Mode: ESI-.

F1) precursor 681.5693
picco 59.0137: 999 = C2H3O2-
picco 97.0270: 64
picco 97.0331: 60
picco 676.4415: 36
picco 650.4607: 35
picco 172.0068: 34
picco 121.0672: 32
picco 646.6238: 31
picco 381.2011: 31
picco 303.2613: 30
Best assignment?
Ion formula probably C41H77O7-. It comes off at 15.1 min. Energy setting: 30.

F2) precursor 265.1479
picco 265.1479: 999 = C12H25O4S- (precursor)
picco 96.9602: 291 = HO4S-
picco 121.0296: 201
picco 97.0323: 25
picco 201.0992: 11
picco 79.9573: 7
picco 111.0091: 5
picco 224.0812: 5
What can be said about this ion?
[M-H]- of C12H26O4S; probably Dodecyl sulfate, CCCCCCCCCCCCOS(=O)(=O)O or a near isomer. Likely class: Organic sulfuric acids and derivatives. It comes off at 15.2 min. Energy setting: 30.
Structure candidates for C12H26O4S [M-H]-, most likely first: Dodecyl sulfate, CCCCCCCCCCCCOS(=O)(=O)O: 73%; something else: 27%

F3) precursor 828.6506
picco 281.2484: 999 = C18H33O2-
picco 367.3586: 248 = C24H47O2-
picco 828.6553: 184 = C47H91NO8P- (precursor)
picco 97.0329: 71
picco 97.0277: 68
picco 280.0581: 58 = C9H15NO7P-
picco 243.0794: 56 = C11H16O4P-
picco 222.2747: 55
picco 61.9883: 54
picco 118.0046: 49
Best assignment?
Ion C47H91NO8P-, likely [M-H]- of C47H92NO8P; structure open. Likely class: Glycerophospholipids. It comes off at 15.2 min. Energy setting: 30.

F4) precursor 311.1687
picco 311.1687: 999 = C17H27O3S- (precursor)
picco 97.0301: 45 = C5H5O2-
picco 183.0117: 29 = C8H7O3S-
picco 184.0196: 6 = C8H8O3S-•
What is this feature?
[M-H]- of C17H28O3S; a weak lead is 4-undecan-3-ylbenzenesulfonic acid, CCCCCCCCC(CC)c1ccc(S(=O)(=O)O)cc1 or something close to it. Likely class: Benzene and substituted derivatives. It comes off at 15.2 min. Energy setting: 30.
Structure candidates for C17H28O3S [M-H]-, most likely first: 4-undecan-3-ylbenzenesulfonic acid, CCCCCCCCC(CC)c1ccc(S(=O)(=O)O)cc1: 7%; 4-undecan-2-ylbenzenesulfonic acid, CCCCCCCCCC(C)c1ccc(S(=O)(=O)O)cc1: 6%; C11-LAS, CCCCCCC(CCCC)c1ccc(S(=O)(=O)O)cc1: 3%; something else: 84%

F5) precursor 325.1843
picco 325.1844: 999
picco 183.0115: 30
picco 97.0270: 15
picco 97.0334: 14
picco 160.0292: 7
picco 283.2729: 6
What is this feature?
Composition C18H29O3S-; not identified further. A better scan would help confirm this. It comes off at 15.2 min. Energy setting: 30.

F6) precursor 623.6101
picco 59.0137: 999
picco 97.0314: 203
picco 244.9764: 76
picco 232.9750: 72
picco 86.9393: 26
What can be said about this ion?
Fragments with one fitting formula: 59.0137 C2H3O2-. Tentative formulas, best first: C39H79N2O3- (score 0.14, explains 46%). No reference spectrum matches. It comes off at 15.3 min. Energy setting: 30.

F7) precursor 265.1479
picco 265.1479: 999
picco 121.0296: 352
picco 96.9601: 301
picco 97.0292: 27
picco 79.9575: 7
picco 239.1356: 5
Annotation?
Composition C12H25O4S-; not identified further. It comes off at 15.3 min. Energy setting: 30.

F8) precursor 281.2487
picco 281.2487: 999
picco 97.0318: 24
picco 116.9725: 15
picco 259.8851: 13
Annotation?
Composition C18H33O2-; not identified further. Possibly formed in the source. It comes off at 15.4 min. Energy setting: 30.

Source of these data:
Species: Mus musculus
Mass spectrometer: Thermo Q Exactive Plus Orbitrap
Study design: Mouse N2A cells lacking Piezo1 were transfected with an empty tdTomato vector (mock), TMEM120A or TMEM120B. Lipid profiles were compared to test whether TMEM120A changes cellular lipid content, which could explain its inhibition of PIEZO2 channels.
Time: 48 hours after transfection
Strain: N2A Piezo1 knockout cell line
Method: negative ionization, reversed phase lipidomics
Material: Neuro2A cells
This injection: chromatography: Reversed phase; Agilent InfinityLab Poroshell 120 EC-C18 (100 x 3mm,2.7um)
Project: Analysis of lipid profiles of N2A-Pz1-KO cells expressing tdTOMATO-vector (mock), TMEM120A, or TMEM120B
